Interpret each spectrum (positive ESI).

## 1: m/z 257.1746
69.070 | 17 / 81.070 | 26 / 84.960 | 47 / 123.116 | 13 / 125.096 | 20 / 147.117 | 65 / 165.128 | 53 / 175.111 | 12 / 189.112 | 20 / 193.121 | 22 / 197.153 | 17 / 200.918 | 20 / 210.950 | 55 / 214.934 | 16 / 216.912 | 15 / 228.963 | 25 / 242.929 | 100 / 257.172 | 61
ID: Best ion formula, uncertain: C14H25O4+. The call may need more than this one scan. Eluted at 11.6 min.

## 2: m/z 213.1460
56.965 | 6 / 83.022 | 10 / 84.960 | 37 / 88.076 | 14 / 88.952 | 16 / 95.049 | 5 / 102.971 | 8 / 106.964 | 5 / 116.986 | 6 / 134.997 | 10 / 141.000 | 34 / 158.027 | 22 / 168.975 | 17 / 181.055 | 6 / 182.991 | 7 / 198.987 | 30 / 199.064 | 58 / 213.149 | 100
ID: No formula scored well. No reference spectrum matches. Eluted at 11.6 min.

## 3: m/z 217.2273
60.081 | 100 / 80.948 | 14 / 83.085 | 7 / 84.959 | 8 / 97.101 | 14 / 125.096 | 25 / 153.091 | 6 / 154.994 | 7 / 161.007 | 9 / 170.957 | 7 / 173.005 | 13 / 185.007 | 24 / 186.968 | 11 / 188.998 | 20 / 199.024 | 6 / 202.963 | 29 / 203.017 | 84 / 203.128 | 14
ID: No formula scored well. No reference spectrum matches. Eluted at 11.6 min.

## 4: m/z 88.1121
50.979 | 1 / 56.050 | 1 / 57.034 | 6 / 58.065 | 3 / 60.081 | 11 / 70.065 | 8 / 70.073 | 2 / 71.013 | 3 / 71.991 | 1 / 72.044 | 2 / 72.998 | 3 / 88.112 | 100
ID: C5H14N+; most likely C5H13N as [M+H]+. No structure assigned. Eluted at 11.6 min.

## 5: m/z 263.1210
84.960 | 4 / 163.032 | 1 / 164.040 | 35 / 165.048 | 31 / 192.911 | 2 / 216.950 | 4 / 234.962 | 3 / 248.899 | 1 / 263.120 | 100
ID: Formula candidates: C14H19N2OS+, score 0.73. The first would be C14H18N2OS as [M+H]+. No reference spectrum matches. Eluted at 11.6 min.

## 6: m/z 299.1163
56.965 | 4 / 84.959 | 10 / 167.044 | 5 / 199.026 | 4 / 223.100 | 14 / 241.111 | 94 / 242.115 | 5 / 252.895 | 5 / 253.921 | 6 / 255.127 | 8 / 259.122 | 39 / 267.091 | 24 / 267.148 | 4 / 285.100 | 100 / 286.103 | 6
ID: Likely metal adduct ion. Eluted at 11.6 min.

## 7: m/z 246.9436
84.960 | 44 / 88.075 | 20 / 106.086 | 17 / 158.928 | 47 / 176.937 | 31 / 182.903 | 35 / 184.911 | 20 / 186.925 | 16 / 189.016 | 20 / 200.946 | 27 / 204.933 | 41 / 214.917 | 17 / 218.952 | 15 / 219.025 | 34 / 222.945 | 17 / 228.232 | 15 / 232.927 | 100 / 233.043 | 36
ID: Likely inorganic or metal-containing ion. Eluted at 11.5 min.

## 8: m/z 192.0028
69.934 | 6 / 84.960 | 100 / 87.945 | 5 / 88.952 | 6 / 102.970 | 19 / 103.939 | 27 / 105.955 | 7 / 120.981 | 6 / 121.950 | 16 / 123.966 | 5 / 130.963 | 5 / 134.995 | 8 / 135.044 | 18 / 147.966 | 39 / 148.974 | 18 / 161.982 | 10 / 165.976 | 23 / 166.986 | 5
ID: Likely inorganic or metal-containing ion. Eluted at 11.6 min.

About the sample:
Species: Mus musculus
Acquired on: Q Exactive HF
Material: pancreatic islets
Title: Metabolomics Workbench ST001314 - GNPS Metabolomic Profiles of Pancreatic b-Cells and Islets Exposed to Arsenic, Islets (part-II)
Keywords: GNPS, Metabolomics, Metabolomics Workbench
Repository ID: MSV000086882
